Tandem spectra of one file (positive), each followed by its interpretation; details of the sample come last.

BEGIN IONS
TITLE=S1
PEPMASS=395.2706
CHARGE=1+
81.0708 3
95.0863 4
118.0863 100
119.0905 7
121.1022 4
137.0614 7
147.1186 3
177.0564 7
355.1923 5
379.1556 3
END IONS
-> Fragments with one fitting formula: 118.0863 C5H12NO2+. Tentative formulas, best first: C25H35N2O2+ (45% of fragment height). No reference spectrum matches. Retention time: 228 s.

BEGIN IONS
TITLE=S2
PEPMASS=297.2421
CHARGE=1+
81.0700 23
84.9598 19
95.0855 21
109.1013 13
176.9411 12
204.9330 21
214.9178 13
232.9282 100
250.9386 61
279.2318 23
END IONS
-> Ion formula C18H33O3+; adduct and structure open. Some main peaks are unassigned, so the spectrum may be mixed. Retention time: 224 s.

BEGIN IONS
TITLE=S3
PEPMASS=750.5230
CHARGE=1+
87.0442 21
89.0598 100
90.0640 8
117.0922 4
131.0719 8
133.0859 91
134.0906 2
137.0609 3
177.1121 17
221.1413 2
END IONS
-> Fragments with one fitting formula: 89.0598 C4H9O2+, 87.0442 C4H7O2+. Commonly read as 89.0598 (polyethylene glycol unit), though other structures fit. No formula scored well. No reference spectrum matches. Retention time: 229 s.

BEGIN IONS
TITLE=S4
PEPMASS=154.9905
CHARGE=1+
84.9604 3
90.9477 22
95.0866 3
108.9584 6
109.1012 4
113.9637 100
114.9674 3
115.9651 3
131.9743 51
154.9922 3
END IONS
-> Likely inorganic or metal-containing ion. Confidence 0.80. Retention time: 224 s.

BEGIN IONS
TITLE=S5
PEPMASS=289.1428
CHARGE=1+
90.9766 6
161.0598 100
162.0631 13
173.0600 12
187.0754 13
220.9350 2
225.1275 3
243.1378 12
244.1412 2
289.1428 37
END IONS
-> [M+H]+ of C17H20O4; best candidate, uncertain: CC1(C(=O)O)CCCC2(C)c3ccc(O)cc3C(=O)CC12. Confidence 0.65. Retention time: 226 s.
Peak formulas, by exact mass: m/z 161.0598 C10H9O2+; m/z 173.0600 C11H9O2+; m/z 187.0754 C12H11O2+; m/z 243.1378 C16H19O2+; m/z 289.1428 precursor
Possible structures for C17H20O4 [M+H]+ (probability): 65% CC1(C(=O)O)CCCC2(C)c3ccc(O)cc3C(=O)CC12; 3% CC1(C(=O)O)CCCC2(C)c3cc(O)ccc3C(=O)CC12 (in silico); 32% something else

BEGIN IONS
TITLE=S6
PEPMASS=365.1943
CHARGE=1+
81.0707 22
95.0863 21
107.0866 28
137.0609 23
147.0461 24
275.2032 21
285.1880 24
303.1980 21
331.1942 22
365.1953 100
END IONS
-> Best ion formula, uncertain: C20H29O6+. This scan alone may not settle the call. Retention time: 214 s.

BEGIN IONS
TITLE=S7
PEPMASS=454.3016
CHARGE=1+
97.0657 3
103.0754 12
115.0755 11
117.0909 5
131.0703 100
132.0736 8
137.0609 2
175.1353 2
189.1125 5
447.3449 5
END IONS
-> Best ion formula, uncertain: C21H44NO9+. Confidence 0.66. Retention time: 222 s.
Peak formulas, by exact mass: m/z 103.0754 C5H11O2+; m/z 115.0755 C6H11O2+; m/z 117.0909 C6H13O2+; m/z 131.0703 C6H11O3+; m/z 189.1125 C9H17O4+

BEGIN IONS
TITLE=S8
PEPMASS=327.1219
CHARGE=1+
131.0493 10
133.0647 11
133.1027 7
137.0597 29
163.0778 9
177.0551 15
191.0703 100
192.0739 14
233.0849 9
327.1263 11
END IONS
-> No formula scored well. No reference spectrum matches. Retention time: 216 s.

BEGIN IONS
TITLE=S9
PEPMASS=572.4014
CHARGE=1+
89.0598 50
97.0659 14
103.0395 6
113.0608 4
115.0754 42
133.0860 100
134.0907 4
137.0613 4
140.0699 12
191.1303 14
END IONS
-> Ion formula C40H50N3+; adduct and structure open. Another ion of the same compound would help confirm this. Some main peaks are unassigned, so the spectrum may be mixed. Retention time: 228 s.

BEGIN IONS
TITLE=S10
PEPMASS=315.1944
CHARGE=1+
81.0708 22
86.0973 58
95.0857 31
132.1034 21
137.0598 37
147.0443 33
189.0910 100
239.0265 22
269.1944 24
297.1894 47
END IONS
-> Fragments with one fitting formula: 95.0857 C7H11+, 86.0973 C5H12N+, 81.0708 C6H9+. Commonly read as 86.0973 (leucine or isoleucine immonium), though other structures fit. No formula scored well. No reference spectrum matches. Retention time: 226 s.

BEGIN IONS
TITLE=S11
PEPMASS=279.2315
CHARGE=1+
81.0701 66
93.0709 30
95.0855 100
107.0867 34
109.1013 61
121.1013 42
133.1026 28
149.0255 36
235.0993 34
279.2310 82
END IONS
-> Ion formula C18H31O2+; adduct and structure open. This scan alone may not settle the call. Retention time: 222 s.

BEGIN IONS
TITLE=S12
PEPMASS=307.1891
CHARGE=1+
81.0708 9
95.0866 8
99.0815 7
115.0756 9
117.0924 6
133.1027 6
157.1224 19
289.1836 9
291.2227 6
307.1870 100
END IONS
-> Fragments with one fitting formula: 115.0756 C6H11O2+, 81.0708 C6H9+. No formula scored well. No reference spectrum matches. Retention time: 219 s.

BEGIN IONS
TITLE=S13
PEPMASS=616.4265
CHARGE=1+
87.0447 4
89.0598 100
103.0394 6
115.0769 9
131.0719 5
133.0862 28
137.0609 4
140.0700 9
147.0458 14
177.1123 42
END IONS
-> Fragments with one fitting formula: 133.0862 C6H13O3+, 103.0394 C4H7O3+, 89.0598 C4H9O2+. Commonly read as 133.0862 (polyethylene glycol unit), 89.0598 (polyethylene glycol unit), though other structures fit. No formula scored well. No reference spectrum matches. Retention time: 229 s.

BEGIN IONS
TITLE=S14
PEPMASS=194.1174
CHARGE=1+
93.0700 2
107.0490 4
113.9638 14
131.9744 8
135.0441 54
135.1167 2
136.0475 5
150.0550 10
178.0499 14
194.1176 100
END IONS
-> C11H16NO2+; most likely C11H15NO2 as [M+H]+. No structure assigned. Confidence 0.73. Retention time: 213 s.
Peak formulas, by exact mass: m/z 107.0490 C7H7O+; m/z 135.0441 C8H7O2+; m/z 135.1167 C10H15+; m/z 150.0550 C8H8NO2+; m/z 194.1176 precursor

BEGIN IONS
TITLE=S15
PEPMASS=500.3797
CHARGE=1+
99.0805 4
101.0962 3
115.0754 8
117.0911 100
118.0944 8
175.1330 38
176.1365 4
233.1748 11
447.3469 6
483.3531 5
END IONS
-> [M+NH4]+ of C24H50O9, probably PPG (8), CC(O)COC(C)COC(C)COC(C)COC(C)COC(C)COC(C)COC(C)CO. Likely class: Organooxygen compounds. Confidence 0.77. Retention time: 228 s.
Peak formulas, by exact mass: m/z 115.0754 C6H11O2+; m/z 117.0911 C6H13O2+; m/z 175.1330 C9H19O3+; m/z 233.1748 C12H25O4+; m/z 483.3531 C24H51O9+
Possible structures for C24H50O9 [M+NH4]+ (probability): 77% PPG (8), CC(O)COC(C)COC(C)COC(C)COC(C)COC(C)COC(C)COC(C)CO; 5% OCCCOCCCOCCCOCCCOCCCOCCCOCCCOCCCO; 4% CC(O)COC(C)COC(C)COC(C)COCC(C)OCC(C)OCC(C)OCC(C)O; 14% something else

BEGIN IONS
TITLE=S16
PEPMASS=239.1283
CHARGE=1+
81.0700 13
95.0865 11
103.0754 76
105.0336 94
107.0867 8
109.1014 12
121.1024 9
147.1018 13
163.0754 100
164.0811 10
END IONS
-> C13H19O4+; most likely C13H18O4 as [M+H]+. No structure assigned. Likely class: Benzene and substituted derivatives. This scan alone may not settle the call. Confidence 0.78. Retention time: 225 s.
Peak formulas, by exact mass: m/z 81.0700 C6H9+; m/z 95.0865 C7H11+; m/z 103.0754 C5H11O2+; m/z 105.0336 C7H5O+; m/z 109.1014 C8H13+; m/z 147.1018 C7H15O3+; m/z 163.0754 C10H11O2+
Possible structures for C13H18O4 [M+H]+ (probability): 13% 1-(2-hydroxypropoxy)propan-2-yl benzoate, CC(O)COCC(C)OC(=O)c1ccccc1; 3% [(4S,5S)-4,5-dihydroxyhexan-2-yl] benzoate, CC(CC(O)C(C)O)OC(=O)c1ccccc1; 84% something else

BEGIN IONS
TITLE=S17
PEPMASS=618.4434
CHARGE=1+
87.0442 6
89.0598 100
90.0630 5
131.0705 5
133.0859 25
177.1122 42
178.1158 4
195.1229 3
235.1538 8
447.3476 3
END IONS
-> C29H64NO12+; most likely C29H60O12 as [M+NH4]+. No structure assigned. Confidence 0.89. Retention time: 223 s.
Peak formulas, by exact mass: m/z 87.0442 C4H7O2+; m/z 89.0598 C4H9O2+; m/z 131.0705 C6H11O3+; m/z 133.0859 C6H13O3+; m/z 177.1122 C8H17O4+; m/z 235.1538 C11H23O5+
Possible structures for C29H60O12 [M+NH4]+ (probability): 10% CC(CO)OCC(C)OCC(C)OCC(C)OCC(C)OCC(C)OCC(C)OCCOCCOCCOCCO (in silico); 90% something else

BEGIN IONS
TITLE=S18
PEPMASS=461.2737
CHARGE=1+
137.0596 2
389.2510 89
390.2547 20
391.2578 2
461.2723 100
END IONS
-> C21H42NaO9+; most likely C21H42O9 as [M+Na]+. No structure assigned. Confidence 0.78. Retention time: 215 s.
Peak formulas, by exact mass: m/z 389.2510 C18H38NaO7+; m/z 461.2723 precursor
Possible structures for C21H42O9 [M+Na]+ (probability): 24% CC(O)COC(C)COC(C)COC(C)COC(C)COC(C)COCCC(=O)O; 11% CC(O)COC(C)COC(C)COC(C)COC(C)COC(C)COC(C)C(=O)O (in silico); 65% something else

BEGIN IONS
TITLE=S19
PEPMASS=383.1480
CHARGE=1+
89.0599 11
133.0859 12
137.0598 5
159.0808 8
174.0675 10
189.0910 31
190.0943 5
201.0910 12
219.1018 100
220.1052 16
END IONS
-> Best ion formula, uncertain: C22H23O6+. Confidence 0.66. Retention time: 228 s.
Peak formulas, by exact mass: m/z 137.0598 C8H9O2+; m/z 159.0808 C11H11O+; m/z 189.0910 C12H13O2+; m/z 201.0910 C13H13O2+; m/z 219.1018 C13H15O3+

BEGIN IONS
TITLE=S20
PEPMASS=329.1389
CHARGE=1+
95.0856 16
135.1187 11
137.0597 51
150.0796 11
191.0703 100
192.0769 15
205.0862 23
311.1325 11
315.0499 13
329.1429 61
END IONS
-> Fragments with one fitting formula: 95.0856 C7H11+. No formula scored well. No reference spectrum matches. Retention time: 223 s.

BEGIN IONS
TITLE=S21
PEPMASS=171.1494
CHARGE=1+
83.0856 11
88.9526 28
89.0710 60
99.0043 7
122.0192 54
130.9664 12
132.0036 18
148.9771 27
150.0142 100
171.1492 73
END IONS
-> Best ion formula, uncertain: C9H19N2O+. This spectrum alone may not be enough to confirm it. Some main peaks are unassigned, so the spectrum may be mixed. Retention time: 218 s.

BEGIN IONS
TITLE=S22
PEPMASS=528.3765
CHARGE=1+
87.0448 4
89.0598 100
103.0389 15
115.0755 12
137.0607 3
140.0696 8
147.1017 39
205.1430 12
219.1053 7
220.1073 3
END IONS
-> Fragments with one fitting formula: 103.0389 C4H7O3+, 89.0598 C4H9O2+. Commonly read as 89.0598 (polyethylene glycol unit), though other structures fit. No formula scored well. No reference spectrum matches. Retention time: 224 s.

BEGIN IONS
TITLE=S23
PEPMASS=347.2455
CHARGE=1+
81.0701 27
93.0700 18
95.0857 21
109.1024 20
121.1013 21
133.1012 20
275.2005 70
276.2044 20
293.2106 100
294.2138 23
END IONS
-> Fragments with one fitting formula: 133.1012 C10H13+, 121.1013 C9H13+, 95.0857 C7H11+, 93.0700 C7H9+, 81.0701 C6H9+. No formula scored well. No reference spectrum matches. Retention time: 220 s.

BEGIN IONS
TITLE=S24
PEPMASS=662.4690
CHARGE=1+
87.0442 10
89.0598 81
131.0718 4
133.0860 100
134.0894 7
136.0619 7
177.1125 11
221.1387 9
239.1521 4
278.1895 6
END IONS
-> C31H68NO13+; most likely C31H64O13 as [M+NH4]+. No structure assigned. Confidence 0.74. Retention time: 225 s.
Peak formulas, by exact mass: m/z 87.0442 C4H7O2+; m/z 89.0598 C4H9O2+; m/z 133.0860 C6H13O3+; m/z 177.1125 C8H17O4+; m/z 221.1387 C10H21O5+; m/z 278.1895 C20H24N+
Possible structures for C31H64O13 [M+NH4]+ (probability): 19% CCCCCCCOCCOCCOCCOCCOCCOCCOCCOCCOCCOCCOCCOCCO; 7% CC(CO)OCC(C)OCC(C)OCC(C)OCC(C)OCC(C)OCC(C)OCCOCCOCCOCCOCCO (in silico); 74% something else

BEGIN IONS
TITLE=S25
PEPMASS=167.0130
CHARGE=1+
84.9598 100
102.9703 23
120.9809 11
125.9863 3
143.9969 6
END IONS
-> Probably not a sample metabolite as such: calcium adduct ion, CaC5H7N2O2+. Confidence 0.89. Retention time: 229 s.

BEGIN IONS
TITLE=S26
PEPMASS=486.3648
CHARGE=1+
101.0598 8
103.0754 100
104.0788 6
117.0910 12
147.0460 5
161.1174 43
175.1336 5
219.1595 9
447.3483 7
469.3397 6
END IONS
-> C23H52NO9+; most likely C23H48O9 as [M+NH4]+. No structure assigned. This scan alone may not settle the call. Confidence 0.90. Retention time: 214 s.
Peak formulas, by exact mass: m/z 101.0598 C5H9O2+; m/z 103.0754 C5H11O2+; m/z 117.0910 C6H13O2+; m/z 161.1174 C8H17O3+; m/z 175.1336 C9H19O3+; m/z 219.1595 C11H23O4+; m/z 469.3397 C23H49O9+

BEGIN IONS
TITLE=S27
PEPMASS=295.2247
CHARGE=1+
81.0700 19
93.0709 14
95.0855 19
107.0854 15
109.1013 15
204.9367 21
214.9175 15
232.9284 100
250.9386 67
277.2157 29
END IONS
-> Fragments with one fitting formula: 107.0854 C8H11+, 95.0855 C7H11+, 81.0700 C6H9+. No formula scored well. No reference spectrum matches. Retention time: 225 s.

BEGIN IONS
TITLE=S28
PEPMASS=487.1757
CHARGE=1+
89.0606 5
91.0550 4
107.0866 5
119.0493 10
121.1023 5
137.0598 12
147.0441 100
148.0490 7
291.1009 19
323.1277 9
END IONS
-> C29H27O7+; most likely C29H26O7 as [M+H]+. No structure assigned. Confidence 0.79. Retention time: 226 s.
Peak formulas, by exact mass: m/z 91.0550 C7H7+; m/z 107.0866 C8H11+; m/z 119.0493 C8H7O+; m/z 137.0598 C8H9O2+; m/z 147.0441 C9H7O2+; m/z 291.1009 C19H15O3+; m/z 323.1277 C20H19O4+

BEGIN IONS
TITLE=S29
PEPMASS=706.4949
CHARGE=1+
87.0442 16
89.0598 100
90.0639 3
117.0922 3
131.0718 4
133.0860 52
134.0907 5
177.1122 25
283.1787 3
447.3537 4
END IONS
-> C33H72NO14+; most likely C33H68O14 as [M+NH4]+. No structure assigned. Confidence 0.77. Retention time: 227 s.
Peak formulas, by exact mass: m/z 87.0442 C4H7O2+; m/z 89.0598 C4H9O2+; m/z 133.0860 C6H13O3+; m/z 177.1122 C8H17O4+
Possible structures for C33H68O14 [M+NH4]+ (probability): 20% CCCCCCCOCCOCCOCCOCCOCCOCCOCCOCCOCCOCCOCCOCCOCCO (in silico); 80% something else

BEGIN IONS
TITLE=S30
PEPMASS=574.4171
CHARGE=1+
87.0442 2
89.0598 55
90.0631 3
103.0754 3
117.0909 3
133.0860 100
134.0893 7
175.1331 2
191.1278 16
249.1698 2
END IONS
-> C27H60NO11+; most likely C27H56O11 as [M+NH4]+. No structure assigned. Likely class: Organooxygen compounds. Confidence 0.89. Retention time: 220 s.
Peak formulas, by exact mass: m/z 89.0598 C4H9O2+; m/z 133.0860 C6H13O3+; m/z 191.1278 C9H19O4+
Possible structures for C27H56O11 [M+NH4]+ (probability): 14% CC(CO)OCC(C)OCC(C)OCC(C)OCC(C)OCC(C)OCC(C)OCCOCCOCCO (in silico); 86% something else

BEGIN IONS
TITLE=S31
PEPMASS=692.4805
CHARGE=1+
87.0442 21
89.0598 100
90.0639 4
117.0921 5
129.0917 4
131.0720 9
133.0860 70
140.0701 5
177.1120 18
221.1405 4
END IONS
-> Best ion formula, uncertain: C32H70NO14+. Likely class: Organooxygen compounds. Confidence 0.67. Retention time: 214 s.
Peak formulas, by exact mass: m/z 87.0442 C4H7O2+; m/z 89.0598 C4H9O2+; m/z 129.0917 C7H13O2+; m/z 133.0860 C6H13O3+; m/z 177.1120 C8H17O4+
Possible structures for C32H66O14 [M+NH4]+ (probability): 10% CC(CO)OCC(C)OCC(C)OCC(C)OCC(C)OCC(C)OCCOCCOCCOCCOCCOCCOCCO (in silico); 90% something else

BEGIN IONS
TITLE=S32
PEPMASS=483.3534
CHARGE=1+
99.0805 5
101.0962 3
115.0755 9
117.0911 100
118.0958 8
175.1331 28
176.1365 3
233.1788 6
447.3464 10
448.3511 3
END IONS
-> [M+H]+ of C24H50O9; best candidate, uncertain: PPG (8), CC(O)COC(C)COC(C)COC(C)COC(C)COC(C)COC(C)COC(C)CO. Confidence 0.62. Retention time: 229 s.
Peak formulas, by exact mass: m/z 99.0805 C6H11O+; m/z 115.0755 C6H11O2+; m/z 117.0911 C6H13O2+; m/z 175.1331 C9H19O3+
Possible structures for C24H50O9 [M+H]+ (probability): 62% PPG (8), CC(O)COC(C)COC(C)COC(C)COC(C)COC(C)COC(C)COC(C)CO; 6% CC(O)COC(C)COC(C)COC(C)COCC(C)OCC(C)OCC(C)OCC(C)O; 6% OCCCOCCCOCCCOCCCOCCCOCCCOCCCOCCCO; 26% something else

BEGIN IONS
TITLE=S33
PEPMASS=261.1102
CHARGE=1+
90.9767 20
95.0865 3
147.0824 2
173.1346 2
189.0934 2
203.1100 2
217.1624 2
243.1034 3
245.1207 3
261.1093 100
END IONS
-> Ion formula C13H18NaO4+; adduct and structure open. Another ion of the same compound would help confirm this. Retention time: 219 s.

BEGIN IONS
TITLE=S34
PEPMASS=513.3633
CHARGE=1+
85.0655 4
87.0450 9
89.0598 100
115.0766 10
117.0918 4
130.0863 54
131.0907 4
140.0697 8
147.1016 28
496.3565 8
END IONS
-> Best ion formula, uncertain: C25H53O10+. Another ion of the same compound would help confirm this. Confidence 0.63. Retention time: 218 s.
Peak formulas, by exact mass: m/z 85.0655 C5H9O+; m/z 87.0450 C4H7O2+; m/z 89.0598 C4H9O2+; m/z 117.0918 C6H13O2+; m/z 147.1016 C7H15O3+

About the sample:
Source: Zea mays with Bacillus subtilis
MS platform: Q-Exactive
Preparation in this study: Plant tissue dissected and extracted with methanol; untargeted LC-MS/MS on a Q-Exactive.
Material: corn plant tissue
Extract: methanol
Treatment: Bacillus subtilis inoculation
Project: Corn-Bacillus Interaction V
